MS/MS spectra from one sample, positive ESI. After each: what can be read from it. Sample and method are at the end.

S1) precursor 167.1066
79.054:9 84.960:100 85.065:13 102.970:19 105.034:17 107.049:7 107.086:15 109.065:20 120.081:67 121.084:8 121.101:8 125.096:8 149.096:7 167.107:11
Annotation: Neutral losses: C2H4O2 to 107.086. Fragments with one fitting formula: 120.081 C8H10N+, 107.086 C8H11+, 79.054 C6H7+. Commonly read as 120.081 (phenylalanine immonium), though other structures fit. RT 0.5 min.

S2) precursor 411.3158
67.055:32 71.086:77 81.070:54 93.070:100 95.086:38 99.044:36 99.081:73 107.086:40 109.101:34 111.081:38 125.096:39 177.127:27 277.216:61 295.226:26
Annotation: Fragments with one fitting formula: 109.101 C8H13+, 107.086 C8H11+, 95.086 C7H11+, 93.070 C7H9+, 81.070 C6H9+, 71.086 C5H11+, 67.055 C5H7+. RT 4.0 min.

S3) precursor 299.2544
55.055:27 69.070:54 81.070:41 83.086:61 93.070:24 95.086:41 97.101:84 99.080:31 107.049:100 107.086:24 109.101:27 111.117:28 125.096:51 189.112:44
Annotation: Fragments with one fitting formula: 97.101 C7H13+, 95.086 C7H11+, 93.070 C7H9+, 83.086 C6H11+, 81.070 C6H9+, 69.070 C5H9+, 55.055 C4H7+. RT 3.5 min.

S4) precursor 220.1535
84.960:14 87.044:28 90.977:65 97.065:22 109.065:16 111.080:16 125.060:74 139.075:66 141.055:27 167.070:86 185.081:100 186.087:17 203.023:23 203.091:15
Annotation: Composition C10H22NO4+; not identified further. This scan alone may not settle the call. Some main peaks are unassigned, so the spectrum may be mixed. RT 0.9 min.

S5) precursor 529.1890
205.047:7[C9H10NaO4+] 234.086:9[C11H15NaO4+•] 235.094:4[C11H16NaO4+] 251.125:3[C12H20NaO4+] 267.120:4[C12H20NaO5+] 268.123:2 269.136:3[C12H22NaO5+] 283.150:5 284.155:4 300.149:1 317.084:28[C11H18NaO9+] 318.089:3 397.148:3 529.189:100[C22H34NaO13+ (precursor)]
Annotation: Likely formula C22H34O13 ([M+Na]+, ion C22H34NaO13+). RT 1.7 min.

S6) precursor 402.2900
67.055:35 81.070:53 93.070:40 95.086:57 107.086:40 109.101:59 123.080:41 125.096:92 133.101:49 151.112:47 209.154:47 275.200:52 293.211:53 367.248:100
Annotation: Fragments with one fitting formula: 133.101 C10H13+, 109.101 C8H13+, 107.086 C8H11+, 95.086 C7H11+, 93.070 C7H9+, 81.070 C6H9+, 67.055 C5H7+. RT 3.8 min.

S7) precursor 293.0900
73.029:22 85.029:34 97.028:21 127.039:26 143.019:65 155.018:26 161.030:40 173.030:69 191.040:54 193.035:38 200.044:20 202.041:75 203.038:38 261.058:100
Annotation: Fragments with one fitting formula: 85.029 C4H5O2+, 73.029 C3H5O2+. RT 0.3 min.

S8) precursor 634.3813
81.070:21[C6H9+] 83.086:20[C6H11+] 95.086:25[C7H11+] 97.101:42[C7H13+] 107.085:27[C8H11+] 121.101:24 125.096:69 139.112:23[C9H15O+] 153.091:23[C9H13O2+] 189.112:50[C9H17O4+] 227.128:100[C12H19O4+] 241.144:36[C13H21O4+] 411.238:31[C22H35O7+] 429.248:35[C22H37O8+]
Annotation: Best ion formula, uncertain: C31H56NO12+. RT 3.8 min.

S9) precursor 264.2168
71.049:22[C4H7O+] 73.065:20[C4H9O+] 93.070:27[C7H9+] 95.086:19[C7H11+] 97.065:19[C6H9O+] 99.044:25[C5H7O2+] 145.065:24 167.070:17 173.060:58 183.138:100[C11H19O2+ (C2H11NO2 lost)] 201.148:79[C11H21O3+ (C2H9NO lost)] 205.086:54 217.086:30 247.096:16
Annotation: Likely formula C13H26O4 ([M+NH4]+, ion C13H30NO4+). RT 1.8 min.

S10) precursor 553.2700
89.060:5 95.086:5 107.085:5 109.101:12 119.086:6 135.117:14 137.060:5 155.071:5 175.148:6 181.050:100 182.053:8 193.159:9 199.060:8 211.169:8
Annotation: Fragments with one fitting formula: 135.117 C10H15+, 119.086 C9H11+, 109.101 C8H13+, 107.085 C8H11+, 89.060 C4H9O2+. RT 2.8 min.

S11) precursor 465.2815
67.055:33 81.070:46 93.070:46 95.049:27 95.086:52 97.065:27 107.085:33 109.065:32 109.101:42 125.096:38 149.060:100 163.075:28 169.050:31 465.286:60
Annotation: Fragments with one fitting formula: 109.101 C8H13+, 107.085 C8H11+, 95.086 C7H11+, 93.070 C7H9+, 81.070 C6H9+, 67.055 C5H7+. Formula candidates: C26H41O7+ (100% of fragment height). RT 3.8 min.

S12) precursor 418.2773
71.086:17[C5H11+] 93.070:12[C7H9+] 99.080:14[C6H11O+] 107.086:13[C8H11+] 109.101:14[C8H13+] 119.086:100[C9H11+] 120.089:63 121.092:16 125.096:16 165.091:14[C10H13O2+] 193.122:91[C12H17O2+] 291.195:37[C18H27O3+] 365.232:13[C21H33O5+ (2 H2O + NH3 lost)] 383.243:27[C21H35O6+ (H2O + NH3 lost)]
Annotation: Likely formula C21H36O7 ([M+NH4]+, ion C21H40NO7+). RT 3.7 min.

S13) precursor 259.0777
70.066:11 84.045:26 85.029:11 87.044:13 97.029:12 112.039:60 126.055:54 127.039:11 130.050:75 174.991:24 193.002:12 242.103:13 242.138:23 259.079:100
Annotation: Fragments with one fitting formula: 87.044 C4H7O2+, 85.029 C4H5O2+. Formula candidates: C7H19N2O4S2+ (76% of fragment height). RT 0.4 min.

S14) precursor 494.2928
93.070:32[C7H9+] 95.049:38[C6H7O+] 99.044:34[C5H7O2+] 107.086:51[C8H11+] 109.065:34[C7H9O+] 109.101:41[C8H13+] 125.096:78 133.101:67[C10H13+] 137.060:100[C8H9O2+] 151.075:43[C9H11O2+] 151.112:43[C10H15O+] 189.112:39[C9H17O4+] 227.128:70[C12H19O4+] 459.258:39[C23H39O9+ (H2O + NH3 lost)]
Annotation: Best ion formula, uncertain: C23H44NO10+. This ion alone may not settle the call. RT 3.0 min.

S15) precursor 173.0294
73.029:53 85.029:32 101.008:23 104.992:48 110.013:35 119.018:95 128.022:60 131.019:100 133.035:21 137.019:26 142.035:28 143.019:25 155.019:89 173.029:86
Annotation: Neutral losses: H2O to 155.019, CH2O to 143.019, C2H2O to 131.019. RT 0.3 min.

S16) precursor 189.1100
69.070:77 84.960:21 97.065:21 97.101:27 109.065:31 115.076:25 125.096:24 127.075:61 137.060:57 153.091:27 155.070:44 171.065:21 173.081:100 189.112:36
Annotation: Unknown. RT 1.1 min.

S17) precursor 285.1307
71.049:37[C4H7O+] 97.065:82[C6H9O+] 99.044:100[C5H7O2+] 109.065:44[C7H9O+] 111.080:40[C7H11O+] 123.080:60 167.107:40[C10H15O2+] 169.086:35[C9H13O3+] 183.102:46[C10H15O3+] 209.117:93[C12H17O3+ (H5NaO3 lost)] 249.149:51 251.129:54 267.160:44 285.132:87[C12H22NaO6+ (precursor)]
Annotation: Probably MG 9:1;O2, C12H22O6, as [M+Na]+. This ion alone may not settle the call. RT 2.3 min.

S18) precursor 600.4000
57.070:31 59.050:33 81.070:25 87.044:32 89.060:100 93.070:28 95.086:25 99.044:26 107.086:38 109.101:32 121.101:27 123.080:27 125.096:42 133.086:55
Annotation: Fragments with one fitting formula: 109.101 C8H13+, 107.086 C8H11+, 95.086 C7H11+, 93.070 C7H9+, 89.060 C4H9O2+, 87.044 C4H7O2+, 81.070 C6H9+, 59.050 C3H7O+, 57.070 C4H9+. Commonly read as 89.060 (polyethylene glycol unit), though other structures fit. Formula candidates: C32H59NO7P+ (100% of fragment height); C30H60NNaO7P+ (100% of fragment height). RT 4.0 min.

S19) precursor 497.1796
69.070:6[C5H9+] 81.070:5[C6H9+] 89.060:12[C4H9O2+] 95.086:7[C7H11+] 97.101:6[C7H13+] 99.044:7[C5H7O2+] 107.086:7[C8H11+] 109.101:5[C8H13+] 123.081:5 125.096:8 133.086:7[C6H13O3+] 233.078:42[C11H14NaO4+] 381.095:15[C19H18NaO7+] 497.178:100[C25H30NaO9+ (precursor)]
Annotation: Likely formula C25H30O9 ([M+Na]+, ion C25H30NaO9+). This scan alone may not settle the call. RT 3.6 min.

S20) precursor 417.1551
71.049:29[C4H7O+] 95.086:15[C7H11+] 99.044:100[C5H7O2+] 107.086:13[C8H11+] 111.080:12[C7H11O+] 123.081:20 125.096:18 167.070:71[C9H11O3+] 173.060:13[C11H9O2+] 181.050:44[C9H9O4+] 191.070:29[C11H11O3+] 213.112:21[C11H17O4+] 383.205:11 417.154:12[C22H25O8+ (precursor)]
Annotation: Likely formula C22H24O8 ([M+H]+, ion C22H25O8+). This scan alone may not settle the call. RT 2.8 min.
Ranked candidates: COc1cc(C2OCC3C(c4cc(OC)c5c(c4)OCO5)OCC23)cc(OC)c1O as [M+H]+ (0.06); COc1cc(C2OCC3C(c4cc(OC)c(O)c(OC)c4)OCC23)cc(C=O)c1O as [M+H]+ (0.03); Ciwujiatone, COc1cc(C(=O)C2COC(c3cc(OC)c(O)c(OC)c3)C2CO)cc(OC)c1O as [M+H-H2O]+ (0.03); 1-Acetoxypinoresinol, COc1cc(C2OCC3(OC(C)=O)C(c4ccc(O)c(OC)c4)OCC23)ccc1O as [M+H]+ (0.03); not listed (0.85)

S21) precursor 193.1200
93.070:19[C7H9+] 105.070:20[C8H9+ (C4H8O2 lost)] 119.085:7[C9H11+ (C3H6O2 lost)] 123.080:8 133.065:13[C9H9O+ (C3H8O lost)] 133.101:100[C10H13+ (C2H4O2 lost)] 134.104:12 135.044:28[C8H7O2+ (C4H10 lost)] 135.081:20[C9H11O+ (C3H6O lost)] 147.117:8[C11H15+ (CH2O2 lost)] 161.060:12 170.972:14 175.112:22[C12H15O+ (H2O lost)] 193.122:14[C12H17O2+ (precursor)]
Annotation: Likely formula C12H16O2 ([M+H]+, ion C12H17O2+). RT 1.1 min.

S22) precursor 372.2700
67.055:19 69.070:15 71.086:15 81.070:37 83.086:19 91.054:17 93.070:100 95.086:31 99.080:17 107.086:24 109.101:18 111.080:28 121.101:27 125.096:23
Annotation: Fragments with one fitting formula: 109.101 C8H13+, 107.086 C8H11+, 95.086 C7H11+, 93.070 C7H9+, 91.054 C7H7+, 83.086 C6H11+, 81.070 C6H9+, 71.086 C5H11+, 69.070 C5H9+, 67.055 C5H7+. Commonly read as 91.054 (benzyl or tropylium), though other structures fit. RT 4.0 min.

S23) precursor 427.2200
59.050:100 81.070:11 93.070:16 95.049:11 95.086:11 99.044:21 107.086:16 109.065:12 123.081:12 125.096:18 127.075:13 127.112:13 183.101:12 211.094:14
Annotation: Fragments with one fitting formula: 107.086 C8H11+, 95.086 C7H11+, 93.070 C7H9+, 81.070 C6H9+, 59.050 C3H7O+. RT 3.0 min.

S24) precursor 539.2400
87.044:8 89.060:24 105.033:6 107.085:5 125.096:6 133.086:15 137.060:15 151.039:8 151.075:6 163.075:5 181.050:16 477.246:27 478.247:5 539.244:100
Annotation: Fragments with one fitting formula: 107.085 C8H11+, 89.060 C4H9O2+, 87.044 C4H7O2+. Commonly read as 89.060 (polyethylene glycol unit), though other structures fit. Formula candidates: C27H40O9P+ (96% of fragment height). RT 2.5 min.

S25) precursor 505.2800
81.070:17[C6H9+] 83.086:12[C6H11+] 93.070:18[C7H9+] 95.086:22[C7H11+] 107.086:17[C8H11+] 109.101:19[C8H13+] 121.101:12 125.096:23 149.060:38[C9H9O2+] 259.133:32[C16H19O3+] 303.159:32 317.172:100[C17H26NaO4+] 318.176:17 505.277:45[C26H42NaO8+ (precursor)]
Annotation: Likely formula C26H42O8 ([M+Na]+, ion C26H42NaO8+). This scan alone may not settle the call. RT 3.6 min.

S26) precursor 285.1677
81.034:89[C5H5O+] 81.070:24[C6H9+] 83.086:49[C6H11+] 95.049:38[C6H7O+] 111.080:28[C7H11O+] 147.117:26[C11H15+] 149.060:33[C9H9O2+] 157.101:23[C12H13+] 163.075:31 175.112:30[C12H15O+] 193.122:100[C12H17O2+ (C3H8O3 lost)] 211.133:43[C12H19O3+ (C3H6O2 lost)] 267.159:27[C15H23O4+ (H2O lost)] 285.169:50[C15H25O5+ (precursor)]
Annotation: Likely formula C15H24O5 ([M+H]+, ion C15H25O5+). RT 3.0 min.
Ranked candidates for C15H24O5 [M+H]+: CCC=CCC1C(=O)CCC1CC(=O)OCC(O)CO (0.15); O=C(CCCCCCCc1ccco1)OCC(O)CO (in silico) (0.05); not listed (0.80)

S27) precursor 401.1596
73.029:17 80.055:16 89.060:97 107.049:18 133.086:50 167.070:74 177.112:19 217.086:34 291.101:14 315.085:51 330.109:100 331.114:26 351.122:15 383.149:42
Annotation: Reads as calcium adduct ion (CaC16H29N2O7+). RT 2.2 min.

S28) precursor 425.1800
55.019:5[C3H3O+] 116.054:5 140.068:9 197.203:5 209.079:29[C9H14NaO4+] 225.110:10[C10H18NaO4+] 239.089:100[C10H16NaO5+] 425.178:69[C19H30NaO9+ (precursor)]
Annotation: Best ion formula, uncertain: C19H30NaO9+. This ion alone may not settle the call. RT 0.8 min.

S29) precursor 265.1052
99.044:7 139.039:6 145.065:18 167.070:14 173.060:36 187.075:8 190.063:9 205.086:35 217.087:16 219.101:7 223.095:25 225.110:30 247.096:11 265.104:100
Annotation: Neutral losses: C2H2O to 223.095. Formula candidates: C12H18NaO5+ (78% of fragment height). RT 1.4 min.

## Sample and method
Organism or sample type: Homo sapiens
MS platform: Q Exactive
Extract: ethanol-water (9:1)
Time: day 4
Material: arm skin swab
Method: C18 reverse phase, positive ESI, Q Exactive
